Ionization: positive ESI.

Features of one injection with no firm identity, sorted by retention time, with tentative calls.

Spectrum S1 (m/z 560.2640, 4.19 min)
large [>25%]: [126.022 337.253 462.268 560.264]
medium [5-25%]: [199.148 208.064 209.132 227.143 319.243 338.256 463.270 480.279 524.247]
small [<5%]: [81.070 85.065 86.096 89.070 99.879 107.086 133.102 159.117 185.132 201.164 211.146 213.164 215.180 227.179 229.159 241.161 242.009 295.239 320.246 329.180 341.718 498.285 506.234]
Candidate ion formulas, none certain: C28H43NNaO7S+ (93% of fragment height).

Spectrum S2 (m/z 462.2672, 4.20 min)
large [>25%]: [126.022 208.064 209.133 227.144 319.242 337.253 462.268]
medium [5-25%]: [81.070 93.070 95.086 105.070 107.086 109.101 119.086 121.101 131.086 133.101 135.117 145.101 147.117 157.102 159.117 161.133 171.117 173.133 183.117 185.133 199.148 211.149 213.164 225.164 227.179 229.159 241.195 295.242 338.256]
Tentative composition C26H40NO4S+.
Annotated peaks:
  81.070 C6H9+
  93.070 C7H9+
  95.086 C7H11+
  105.070 C8H9+
  107.086 C8H11+
  109.101 C8H13+
  119.086 C9H11+
  121.101 C9H13+
  126.022 C2H8NO3S+
  131.086 C10H11+
  133.101 C10H13+
  135.117 C10H15+
  145.101 C11H13+
  147.117 C11H15+
  157.102 C12H13+
  159.117 C12H15+
  161.133 C12H17+
  171.117 C13H15+
  173.133 C13H17+
  183.117 C14H15+
  185.133 C14H17+
  199.148 C15H19+
  208.064 C7H14NO4S+
  209.133 C16H17+
  211.149 C16H19+
  213.164 C16H21+
  225.164 C17H21+
  227.144 C16H19O+
  227.179 C17H23+
  229.159 C16H21O+
  241.195 C18H25+
  295.242 C22H31+
  319.242 C24H31+
  337.253 C24H33O+
  462.268 C26H40NO4S+ (precursor)

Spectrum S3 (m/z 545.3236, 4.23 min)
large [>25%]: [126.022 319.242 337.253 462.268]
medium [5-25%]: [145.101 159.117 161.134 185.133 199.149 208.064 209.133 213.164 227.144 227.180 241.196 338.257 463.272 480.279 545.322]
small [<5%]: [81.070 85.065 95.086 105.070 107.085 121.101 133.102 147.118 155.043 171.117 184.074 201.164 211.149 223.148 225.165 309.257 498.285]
Tentative composition C27H49N2O7S+.
Annotated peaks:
  126.022 C2H8NO3S+
  145.101 C11H13+
  159.117 C12H15+
  161.134 C12H17+
  185.133 C14H17+
  199.149 C15H19+
  208.064 C7H14NO4S+
  213.164 C16H21+
  227.180 C17H23+
  241.196 C18H25+
  462.268 C26H40NO4S+ (CH9NO3 lost)
  480.279 C26H42NO5S+ (CH7NO2 lost)
  545.322 C27H49N2O7S+ (precursor)

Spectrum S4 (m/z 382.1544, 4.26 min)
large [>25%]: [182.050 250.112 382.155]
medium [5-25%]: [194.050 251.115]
Likely CSc1nc(NCC=C(C)C)c2ncn(C3OC(CO)C(O)C3O)c2n1 (C16H23N5O4S, [M+H]+). Likely class: Purine nucleosides.
Candidates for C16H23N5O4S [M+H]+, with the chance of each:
  CSc1nc(NCC=C(C)C)c2ncn(C3OC(CO)C(O)C3O)c2n1: 0.77
  not listed: 0.23
Annotated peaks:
  182.050 C6H8N5S+
  194.050 C7H8N5S+
  250.112 C11H16N5S+
  382.155 C16H24N5O4S+ (precursor)

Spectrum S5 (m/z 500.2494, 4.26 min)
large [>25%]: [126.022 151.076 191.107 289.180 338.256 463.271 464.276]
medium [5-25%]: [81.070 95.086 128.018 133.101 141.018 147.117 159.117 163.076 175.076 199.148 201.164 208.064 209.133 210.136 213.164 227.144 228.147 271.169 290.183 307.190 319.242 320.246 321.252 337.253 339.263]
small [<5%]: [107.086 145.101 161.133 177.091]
C24H38NO10+; most likely C24H34O10 as [M+NH4]+. No structure assigned.
Annotated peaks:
  81.070 C6H9+
  95.086 C7H11+
  107.086 C8H11+
  133.101 C10H13+
  141.018 C6H5O4+
  145.101 C11H13+
  147.117 C11H15+
  151.076 C9H11O2+
  159.117 C12H15+
  161.133 C12H17+
  163.076 C10H11O2+
  175.076 C11H11O2+
  177.091 C11H13O2+
  191.107 C12H15O2+
  199.148 C15H19+
  201.164 C15H21+
  209.133 C16H17+
  213.164 C16H21+
  227.144 C16H19O+
  271.169 C18H23O2+
  289.180 C18H25O3+
  307.190 C18H27O4+

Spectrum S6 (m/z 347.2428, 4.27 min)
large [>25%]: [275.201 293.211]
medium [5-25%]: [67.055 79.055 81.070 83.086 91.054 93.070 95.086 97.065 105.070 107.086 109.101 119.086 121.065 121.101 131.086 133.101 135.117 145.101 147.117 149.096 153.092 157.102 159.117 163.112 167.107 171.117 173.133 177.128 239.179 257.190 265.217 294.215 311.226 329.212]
C18H35O6+; most likely C18H34O6 as [M+H]+. No structure assigned.
Candidates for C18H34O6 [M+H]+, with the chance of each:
  Phloionic acid, O=C(O)CCCCCCCC(O)C(O)CCCCCCCC(=O)O: 0.30
  not listed: 0.70
Annotated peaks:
  67.055 C5H7+
  79.055 C6H7+
  81.070 C6H9+
  83.086 C6H11+
  91.054 C7H7+
  93.070 C7H9+
  95.086 C7H11+
  97.065 C6H9O+
  105.070 C8H9+
  107.086 C8H11+
  109.101 C8H13+
  119.086 C9H11+
  121.065 C8H9O+
  121.101 C9H13+
  131.086 C10H11+
  133.101 C10H13+
  135.117 C10H15+
  145.101 C11H13+
  147.117 C11H15+
  149.096 C10H13O+
  153.092 C9H13O2+
  157.102 C12H13+
  159.117 C12H15+
  163.112 C11H15O+
  167.107 C10H15O2+
  171.117 C13H15+
  173.133 C13H17+
  177.128 C12H17O+
  257.190 C18H25O+ (H10O5 lost)
  265.217 C17H29O2+ (CH6O4 lost)
  275.201 C18H27O2+ (H8O4 lost)
  293.211 C18H29O3+ (3 H2O lost)

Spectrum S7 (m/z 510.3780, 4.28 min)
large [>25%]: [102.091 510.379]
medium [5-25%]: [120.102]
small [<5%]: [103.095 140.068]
Small ions: 120.102 C5H14NO2+, 102.091 C5H12NO+.

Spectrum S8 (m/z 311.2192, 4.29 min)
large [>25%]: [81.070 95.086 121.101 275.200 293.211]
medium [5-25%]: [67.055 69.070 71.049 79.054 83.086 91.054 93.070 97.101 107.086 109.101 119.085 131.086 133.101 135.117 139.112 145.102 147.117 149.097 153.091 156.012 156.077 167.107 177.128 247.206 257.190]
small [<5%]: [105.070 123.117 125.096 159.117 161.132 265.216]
Small ions: 109.101 C8H13+, 107.086 C8H11+, 97.101 C7H13+, 95.086 C7H11+, 93.070 C7H9+, 91.054 C7H7+, 83.086 C6H11+, 81.070 C6H9+, 79.054 C6H7+, 71.049 C4H7O+, 69.070 C5H9+, 67.055 C5H7+.

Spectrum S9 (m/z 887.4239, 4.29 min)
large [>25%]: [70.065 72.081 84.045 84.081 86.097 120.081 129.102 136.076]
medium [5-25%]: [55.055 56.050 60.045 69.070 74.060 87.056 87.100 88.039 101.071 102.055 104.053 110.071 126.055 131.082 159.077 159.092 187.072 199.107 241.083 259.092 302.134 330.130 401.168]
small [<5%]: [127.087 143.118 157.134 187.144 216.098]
Small ions: 159.092 C10H11N2+, 159.077 C6H11N2O3+, 136.076 C8H10NO+, 131.082 C5H11N2O2+, 129.102 C6H13N2O+, 126.055 C6H8NO2+, 120.081 C8H10N+, 110.071 C5H8N3+, 102.055 C4H8NO2+, 101.071 C4H9N2O+, 88.039 C3H6NO2+, 87.056 C3H7N2O+, 86.097 C5H12N+, 84.081 C5H10N+, 84.045 C4H6NO+, 74.060 C3H8NO+, 72.081 C4H10N+, 70.065 C4H8N+, 69.070 C5H9+, 60.045 C2H6NO+, 56.050 C3H6N+, 55.055 C4H7+. Often a marker: 136.076 (tyrosine immonium), 120.081 (phenylalanine immonium), 110.071 (histidine immonium); isomers are possible.

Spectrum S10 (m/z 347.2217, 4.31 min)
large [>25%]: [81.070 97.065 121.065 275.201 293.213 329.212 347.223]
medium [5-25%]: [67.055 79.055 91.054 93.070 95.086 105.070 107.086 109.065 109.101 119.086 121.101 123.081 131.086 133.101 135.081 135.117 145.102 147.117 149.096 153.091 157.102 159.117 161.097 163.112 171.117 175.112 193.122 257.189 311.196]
Tentatively Corticosterone, CC12CCC(=O)C=C1CCC1C2C(O)CC2(C)C(C(=O)CO)CCC12 (C21H30O4, [M+H]+).
Candidates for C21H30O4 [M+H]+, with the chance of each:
  Corticosterone, CC12CCC(=O)C=C1CCC1C2C(O)CC2(C)C(C(=O)CO)CCC12: 0.53
  CC12CCC(=O)C=C1CCC1(C)C3CCC(C(=O)CO)C3CC(O)C21: 0.09
  2beta,21-Dihydroxypregn-4-ene-3,20-dione, CC12CC(O)C(=O)C=C1CCC1C2CCC2(C)C(C(=O)CO)CCC12: 0.08
  CC12CCC3(O)C(CCC4=CC(=O)CCC43C)C1CCC2C(=O)CO: 0.08
  not listed: 0.22
Annotated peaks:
  67.055 C5H7+
  79.055 C6H7+
  81.070 C6H9+
  91.054 C7H7+
  93.070 C7H9+
  95.086 C7H11+
  97.065 C6H9O+
  105.070 C8H9+
  107.086 C8H11+
  109.065 C7H9O+
  109.101 C8H13+
  119.086 C9H11+
  121.065 C8H9O+
  121.101 C9H13+
  123.081 C8H11O+
  131.086 C10H11+
  133.101 C10H13+
  135.081 C9H11O+
  135.117 C10H15+
  145.102 C11H13+
  147.117 C11H15+
  149.096 C10H13O+
  153.091 C9H13O2+
  157.102 C12H13+
  159.117 C12H15+
  161.097 C11H13O+
  163.112 C11H15O+
  171.117 C13H15+
  175.112 C12H15O+
  193.122 C12H17O2+
  257.189 C18H25O+ (C3H6O3 lost)
  275.201 C18H27O2+ (C3H4O2 lost)
  329.212 C21H29O3+ (H2O lost)
  347.223 C21H31O4+ (precursor)

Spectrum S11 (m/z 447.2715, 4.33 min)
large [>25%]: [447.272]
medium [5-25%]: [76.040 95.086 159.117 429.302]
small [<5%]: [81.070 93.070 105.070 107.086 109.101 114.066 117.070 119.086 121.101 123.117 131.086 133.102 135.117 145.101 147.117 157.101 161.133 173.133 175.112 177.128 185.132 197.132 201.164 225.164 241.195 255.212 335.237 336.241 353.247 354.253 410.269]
Tentative composition C24H40NaO6+. This scan alone may not settle the call.
Annotated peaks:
  81.070 C6H9+
  93.070 C7H9+
  95.086 C7H11+
  105.070 C8H9+
  107.086 C8H11+
  109.101 C8H13+
  117.070 C9H9+
  119.086 C9H11+
  121.101 C9H13+
  123.117 C9H15+
  131.086 C10H11+
  133.102 C10H13+
  135.117 C10H15+
  145.101 C11H13+
  147.117 C11H15+
  157.101 C12H13+
  159.117 C12H15+
  161.133 C12H17+
  173.133 C13H17+
  175.112 C12H15O+
  177.128 C12H17O+
  185.132 C14H17+
  197.132 C15H17+
  201.164 C15H21+
  225.164 C17H21+
  241.195 C18H25+
  255.212 C19H27+
  353.247 C24H33O2+ (H7NaO4 lost)
  354.253 C22H35NaO2+•
  410.269 C23H38O6+•
  447.272 C24H40NaO6+ (precursor)

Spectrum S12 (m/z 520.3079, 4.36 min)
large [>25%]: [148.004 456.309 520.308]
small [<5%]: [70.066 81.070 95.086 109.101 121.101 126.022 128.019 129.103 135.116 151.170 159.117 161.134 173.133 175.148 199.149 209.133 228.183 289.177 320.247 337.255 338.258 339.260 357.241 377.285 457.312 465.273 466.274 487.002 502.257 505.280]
Tentative composition C27H47NNaO5S+. This scan alone may not settle the call.
Annotated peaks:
  81.070 C6H9+
  126.022 C2H8NO3S+
  289.177 C16H26NaO3+
  338.258 C22H35NaO+•
  357.241 C21H34NaO3+
  377.285 C22H42NaOS+
  456.309 C26H43NNaO4+ (CH4OS lost)
  520.308 C27H47NNaO5S+ (precursor)

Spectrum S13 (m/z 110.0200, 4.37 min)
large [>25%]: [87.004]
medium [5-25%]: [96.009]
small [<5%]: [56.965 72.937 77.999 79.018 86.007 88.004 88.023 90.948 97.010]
Probably not a sample metabolite as such: magnesium adduct ion, MgC2H4N3O+. This scan alone may not settle the call.

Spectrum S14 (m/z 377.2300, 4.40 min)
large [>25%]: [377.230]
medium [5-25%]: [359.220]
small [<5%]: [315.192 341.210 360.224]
Tentatively dinoprost, CCCCCC(O)C=CC1C(O)CC(O)C1CC=CCCCC(=O)O (C20H34O5, [M+Na]+). Likely class: Fatty Acyls.
Candidates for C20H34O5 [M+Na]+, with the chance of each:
  dinoprost, CCCCCC(O)C=CC1C(O)CC(O)C1CC=CCCCC(=O)O: 0.68
  5-F2c-IsoP, CCCCCC=CCC1C(O)CC(O)C1C=CC(O)CCCC(=O)O: 0.05
  CCCCCC1C(=O)CC(O)C1C=CC(O)CCCCCCC(=O)O: 0.04
  CCC(O)C=CC1C(O)CC(O)C1CC=CCCCCCCC(=O)O: 0.04
  not listed: 0.19
Annotated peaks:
  315.192 C18H28NaO3+ (C2H6O2 lost)
  359.220 C20H32NaO4+ (H2O lost)
  377.230 C20H34NaO5+ (precursor)

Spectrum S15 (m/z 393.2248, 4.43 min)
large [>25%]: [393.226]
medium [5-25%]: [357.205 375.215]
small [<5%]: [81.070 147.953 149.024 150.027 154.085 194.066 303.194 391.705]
C20H34NaO6+; most likely C20H34O6 as [M+Na]+. No structure assigned. This scan alone may not settle the call.
Annotated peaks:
  81.070 C6H9+
  149.024 C8H5O3+
  303.194 C17H28NaO3+ (C3H6O3 lost)
  375.215 C20H32NaO5+ (H2O lost)
  393.226 C20H34NaO6+ (precursor)

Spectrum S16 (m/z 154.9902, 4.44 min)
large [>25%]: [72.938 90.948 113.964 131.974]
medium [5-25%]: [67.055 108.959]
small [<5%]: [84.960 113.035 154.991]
Reads as inorganic or metal-containing ion.
